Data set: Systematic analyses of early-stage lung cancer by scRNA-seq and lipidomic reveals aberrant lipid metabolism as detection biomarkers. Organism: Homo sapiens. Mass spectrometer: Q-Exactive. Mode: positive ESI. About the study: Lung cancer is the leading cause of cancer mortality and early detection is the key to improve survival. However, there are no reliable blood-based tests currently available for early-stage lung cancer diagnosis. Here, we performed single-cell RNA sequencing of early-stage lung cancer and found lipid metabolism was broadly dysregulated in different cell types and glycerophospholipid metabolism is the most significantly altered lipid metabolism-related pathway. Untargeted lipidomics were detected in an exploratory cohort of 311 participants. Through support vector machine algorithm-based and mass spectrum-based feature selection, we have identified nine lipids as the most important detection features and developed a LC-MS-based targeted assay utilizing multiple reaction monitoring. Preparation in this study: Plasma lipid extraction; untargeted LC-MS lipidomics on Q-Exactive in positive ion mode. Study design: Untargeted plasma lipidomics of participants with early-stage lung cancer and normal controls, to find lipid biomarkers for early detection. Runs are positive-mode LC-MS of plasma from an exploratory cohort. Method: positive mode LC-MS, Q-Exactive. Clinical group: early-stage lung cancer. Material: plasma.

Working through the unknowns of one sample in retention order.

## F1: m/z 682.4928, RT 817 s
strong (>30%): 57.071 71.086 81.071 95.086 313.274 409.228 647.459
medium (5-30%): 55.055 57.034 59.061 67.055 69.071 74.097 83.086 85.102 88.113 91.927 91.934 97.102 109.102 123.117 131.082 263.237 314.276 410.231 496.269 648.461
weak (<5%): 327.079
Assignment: Losses from the precursor: H2O + NH3 to 647.459. Low-mass fragments fit 131.082 C5H11N2O2+, 123.117 C9H15+, 109.102 C8H13+, 97.102 C7H13+, 95.086 C7H11+, 88.113 C5H14N+, 85.102 C6H13+, 83.086 C6H11+, 81.071 C6H9+, 74.097 C4H12N+, 71.086 C5H11+, 69.071 C5H9+, 67.055 C5H7+, 59.061 C2H7N2+, 57.071 C4H9+, 57.034 C3H5O+, 55.055 C4H7+. No confident formula. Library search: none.

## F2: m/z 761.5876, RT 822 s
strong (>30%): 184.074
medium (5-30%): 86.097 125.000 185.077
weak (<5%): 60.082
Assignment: Probably PC 34:1, C42H82NO8P, as [M+H]+. The selected precursor is its M+1 isotope peak.

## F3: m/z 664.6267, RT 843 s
strong (>30%): 60.045 [C2H6NO+] 280.264 [C18H34NO+]
medium (5-30%): 57.071 [C4H9+] 59.061 67.055 [C5H7+] 69.071 [C5H9+] 71.086 [C5H11+] 79.055 [C6H7+] 81.071 [C6H9+] 83.086 [C6H11+] 93.071 [C7H9+] 95.086 [C7H11+] 97.102 [C7H13+] 109.102 [C8H13+] 121.102 [C9H13+] 262.254 [C18H32N+] 263.236 281.267 298.276 [C18H36NO2+] 339.290 [C21H39O3+] 365.305 [C23H41O3+] 367.323 [C23H43O3+] 369.352 426.395 [C26H52NO3+] 629.551 646.614 [C42H80NO3+ loss of H2O] 664.626 [precursor]
weak (<5%): 55.055 [C4H7+]
Assignment: Tentatively the lipid Cer 42:2;O3 (C42H81NO4, [M+H]+).

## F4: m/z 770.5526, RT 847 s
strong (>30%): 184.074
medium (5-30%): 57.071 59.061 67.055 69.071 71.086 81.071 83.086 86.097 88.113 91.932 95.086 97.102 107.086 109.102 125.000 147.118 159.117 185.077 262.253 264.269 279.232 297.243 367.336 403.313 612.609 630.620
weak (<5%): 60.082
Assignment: Low-mass fragments fit 159.117 C12H15+, 147.118 C11H15+, 109.102 C8H13+, 107.086 C8H11+, 97.102 C7H13+, 95.086 C7H11+, 88.113 C5H14N+, 86.097 C5H12N+, 83.086 C6H11+, 81.071 C6H9+, 71.086 C5H11+, 69.071 C5H9+, 67.055 C5H7+, 59.061 C2H7N2+, 57.071 C4H9+. No confident formula. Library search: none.

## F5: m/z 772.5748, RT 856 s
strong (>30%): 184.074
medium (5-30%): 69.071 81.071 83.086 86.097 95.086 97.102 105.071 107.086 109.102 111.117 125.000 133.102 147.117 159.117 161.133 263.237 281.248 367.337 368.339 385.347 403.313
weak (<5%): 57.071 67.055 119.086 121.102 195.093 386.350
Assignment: Low-mass fragments fit 161.133 C12H17+, 159.117 C12H15+, 147.117 C11H15+, 133.102 C10H13+, 111.117 C8H15+, 109.102 C8H13+, 107.086 C8H11+, 105.071 C8H9+, 97.102 C7H13+, 95.086 C7H11+, 86.097 C5H12N+, 83.086 C6H11+, 81.071 C6H9+, 69.071 C5H9+. No confident formula. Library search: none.

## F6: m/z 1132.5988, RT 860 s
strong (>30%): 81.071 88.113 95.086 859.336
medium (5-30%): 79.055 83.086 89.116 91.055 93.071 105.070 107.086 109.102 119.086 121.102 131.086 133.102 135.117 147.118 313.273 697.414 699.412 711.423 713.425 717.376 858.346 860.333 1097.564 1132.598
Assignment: Losses from the precursor: H2O + NH3 to 1097.564. Low-mass fragments fit 147.118 C11H15+, 135.117 C10H15+, 133.102 C10H13+, 131.086 C10H11+, 121.102 C9H13+, 119.086 C9H11+, 109.102 C8H13+, 107.086 C8H11+, 105.070 C8H9+, 95.086 C7H11+, 93.071 C7H9+, 91.055 C7H7+, 88.113 C5H14N+, 83.086 C6H11+, 81.071 C6H9+, 79.055 C6H7+. No confident formula. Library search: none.

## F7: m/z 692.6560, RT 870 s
strong (>30%): 60.045 [C2H6NO+] 280.264 [C18H34NO+]
medium (5-30%): 59.061 67.055 [C5H7+] 69.071 [C5H9+] 81.071 [C6H9+] 95.086 [C7H11+] 262.253 [C18H32N+] 263.237 [C18H31O+] 290.285 [C20H36N+] 298.274 [C18H36NO2+] 308.296 [C20H38NO+] 426.396 [C26H52NO3+] 454.427 [C28H56NO3+] 674.647 [C44H84NO3+ loss of H2O] 692.659 [precursor]
weak (<5%): 83.086 [C6H11+] 91.933 93.070 97.102 107.087 109.066 109.102 281.267 291.267 675.653
Assignment: Probably Cer 44:1;O4, C44H87NO5, as [M+H-H2O]+.

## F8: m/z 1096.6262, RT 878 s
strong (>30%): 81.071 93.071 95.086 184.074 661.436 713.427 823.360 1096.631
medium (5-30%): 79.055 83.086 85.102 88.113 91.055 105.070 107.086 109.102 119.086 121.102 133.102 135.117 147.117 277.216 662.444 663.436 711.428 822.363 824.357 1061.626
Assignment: Low-mass fragments fit 147.117 C11H15+, 135.117 C10H15+, 133.102 C10H13+, 121.102 C9H13+, 119.086 C9H11+, 109.102 C8H13+, 107.086 C8H11+, 105.070 C8H9+, 95.086 C7H11+, 93.071 C7H9+, 91.055 C7H7+, 88.113 C5H14N+, 85.102 C6H13+, 83.086 C6H11+, 81.071 C6H9+, 79.055 C6H7+. No confident formula. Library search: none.

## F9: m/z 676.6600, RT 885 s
strong (>30%): 60.045 [C2H6NO+]
medium (5-30%): 57.071 [C4H9+] 59.061 67.055 [C5H7+] 81.071 [C6H9+] 83.086 [C6H11+] 95.086 [C7H11+] 109.102 [C8H13+] 263.236 280.264 [C18H34NO+] 298.274 [C18H36NO2+] 308.295 [C20H38NO+] 658.651 [C44H84NO2+ loss of H2O] 676.667 [precursor]
weak (<5%): 69.071 71.086 [C5H11+] 85.102 [C6H13+] 91.932 97.102 [C7H13+] 262.253 [C18H32N+] 438.434 616.176 659.651
Assignment: Best ion formula, uncertain: C44H86NO3+.

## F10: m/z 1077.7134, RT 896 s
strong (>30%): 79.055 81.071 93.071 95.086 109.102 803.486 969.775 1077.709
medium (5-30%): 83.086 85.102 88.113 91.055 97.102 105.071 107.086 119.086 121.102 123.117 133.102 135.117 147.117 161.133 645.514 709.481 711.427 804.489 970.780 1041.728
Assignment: Low-mass fragments fit 161.133 C12H17+, 147.117 C11H15+, 135.117 C10H15+, 133.102 C10H13+, 123.117 C9H15+, 121.102 C9H13+, 119.086 C9H11+, 109.102 C8H13+, 107.086 C8H11+, 105.071 C8H9+, 97.102 C7H13+, 95.086 C7H11+, 93.071 C7H9+, 91.055 C7H7+, 88.113 C5H14N+, 85.102 C6H13+, 83.086 C6H11+, 81.071 C6H9+, 79.055 C6H7+. No confident formula. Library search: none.

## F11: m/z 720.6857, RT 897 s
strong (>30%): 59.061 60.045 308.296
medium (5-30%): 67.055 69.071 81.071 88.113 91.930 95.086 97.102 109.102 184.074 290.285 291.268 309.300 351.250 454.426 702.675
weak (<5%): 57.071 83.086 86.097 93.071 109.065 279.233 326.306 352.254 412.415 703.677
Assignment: Low-mass fragments fit 109.102 C8H13+, 97.102 C7H13+, 95.086 C7H11+, 88.113 C5H14N+, 81.071 C6H9+, 69.071 C5H9+, 67.055 C5H7+, 60.045 C2H6NO+, 59.061 C2H7N2+. No confident formula. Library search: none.

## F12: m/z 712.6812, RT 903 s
strong (>30%): 58.066 [C3H8N+] 59.061 60.045 [C2H6NO+] 132.139 [C7H18NO+] 282.280 [C18H36NO+] 292.301 [C20H38N+] 310.312 [C20H40NO+] 580.640 [C39H82NO+] 581.644 694.673 [C44H88NO4+ loss of H2O] 712.683 [precursor]
medium (5-30%): 57.071 [C4H9+] 67.055 [C5H7+] 69.071 [C5H9+] 71.086 [C5H11+] 81.071 [C6H9+] 83.086 [C6H11+] 86.061 [C4H8NO+] 91.929 95.086 [C7H11+] 264.269 [C18H34N+] 293.285 [C20H37O+] 296.333 [C20H42N+] 328.322 [C20H42NO2+] 582.648 672.628 676.660 [C44H86NO3+ loss of 2 H2O] 695.677
Assignment: C44H90NO5+; most likely C44H89NO5 as [M+H]+. No structure assigned.

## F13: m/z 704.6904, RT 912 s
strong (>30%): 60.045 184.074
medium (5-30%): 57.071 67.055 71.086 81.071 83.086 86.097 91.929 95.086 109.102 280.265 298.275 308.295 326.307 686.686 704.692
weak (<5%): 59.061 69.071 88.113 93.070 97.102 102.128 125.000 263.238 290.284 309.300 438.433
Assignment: Losses from the precursor: H2O to 686.686. Low-mass fragments fit 109.102 C8H13+, 95.086 C7H11+, 86.097 C5H12N+, 83.086 C6H11+, 81.071 C6H9+, 71.086 C5H11+, 67.055 C5H7+, 60.045 C2H6NO+, 57.071 C4H9+. No confident formula. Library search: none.

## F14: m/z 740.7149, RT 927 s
strong (>30%): 59.061 60.045 69.071 [C5H9+] 81.071 [C6H9+] 95.086 [C7H11+] 292.300 [C20H38N+] 310.311 [C20H40NO+] 338.342 [C22H44NO+] 367.337 [C27H43+] 722.705 [C46H92NO4+ loss of H2O] 740.715 [precursor]
medium (5-30%): 57.071 [C4H9+] 67.055 [C5H7+] 71.086 [C5H11+] 83.086 [C6H11+] 86.061 91.929 93.071 [C7H9+] 97.102 [C7H13+] 109.102 [C8H13+] 121.102 [C9H13+] 159.117 [C12H15+] 320.332 [C22H42N+] 368.340 385.348 [C27H45O+] 608.671 [C41H86NO+] 704.697 [C46H90NO3+ loss of 2 H2O] 723.707
Assignment: Best ion formula, uncertain: C46H94NO5+.

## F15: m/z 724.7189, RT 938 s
strong (>30%): 60.045 [C2H6NO+] 88.113 [C5H14N+] 292.301 [C20H38N+] 608.671 [C41H86NO+] 706.708 [C46H92NO3+ loss of H2O] 724.719 [precursor]
medium (5-30%): 57.071 [C4H9+] 58.066 [C3H8N+] 59.061 67.055 [C5H7+] 69.071 [C5H9+] 71.086 [C5H11+] 81.071 [C6H9+] 83.086 [C6H11+] 85.102 [C6H13+] 91.932 95.086 [C7H11+] 293.308 296.331 [C20H42N+] 310.311 [C20H40NO+] 320.331 [C22H42N+] 321.241 328.322 [C20H42NO2+] 338.342 [C22H44NO+] 356.353 [C22H46NO2+] 396.420 [C26H54NO+] 688.694 707.712
Assignment: Probably Cer 46:0;O3, C46H93NO4, as [M+H]+.

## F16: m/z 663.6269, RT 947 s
strong (>30%): 57.071 [C4H9+] 71.086 [C5H11+] 81.071 [C6H9+] 95.086 [C7H11+] 495.267 663.631 [precursor]
medium (5-30%): 59.061 67.055 [C5H7+] 69.071 [C5H9+] 83.086 [C6H11+] 85.102 [C6H13+] 91.933 97.102 [C7H13+] 102.128 109.102 [C8H13+] 123.117 [C9H15+] 327.080 367.335 383.142 439.205 496.269 551.331 607.391
weak (<5%): 55.055 [C4H7+] 296.330 445.867 552.326 579.894
Assignment: Best ion formula, uncertain: C43H83O4+.

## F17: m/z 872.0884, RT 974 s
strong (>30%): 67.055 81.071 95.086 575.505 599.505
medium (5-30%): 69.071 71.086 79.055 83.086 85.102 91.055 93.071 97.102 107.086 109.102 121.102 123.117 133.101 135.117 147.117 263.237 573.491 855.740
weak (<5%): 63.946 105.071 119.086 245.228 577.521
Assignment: Low-mass fragments fit 147.117 C11H15+, 135.117 C10H15+, 133.101 C10H13+, 123.117 C9H15+, 121.102 C9H13+, 109.102 C8H13+, 107.086 C8H11+, 97.102 C7H13+, 95.086 C7H11+, 93.071 C7H9+, 91.055 C7H7+, 85.102 C6H13+, 83.086 C6H11+, 81.071 C6H9+, 79.055 C6H7+, 71.086 C5H11+, 69.071 C5H9+, 67.055 C5H7+. No confident formula. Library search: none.

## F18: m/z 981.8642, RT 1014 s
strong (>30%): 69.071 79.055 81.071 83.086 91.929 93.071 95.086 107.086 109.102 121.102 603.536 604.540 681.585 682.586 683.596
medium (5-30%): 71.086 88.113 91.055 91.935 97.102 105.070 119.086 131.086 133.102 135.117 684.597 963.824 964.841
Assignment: Composition C63H114NO6+; not identified further. The selected precursor is its M+1 isotope peak.

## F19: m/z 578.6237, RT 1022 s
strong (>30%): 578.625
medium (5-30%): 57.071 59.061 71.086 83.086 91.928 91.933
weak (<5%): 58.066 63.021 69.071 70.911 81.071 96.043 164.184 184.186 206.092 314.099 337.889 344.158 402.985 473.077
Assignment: Best ion formula, uncertain: C39H80NO+.
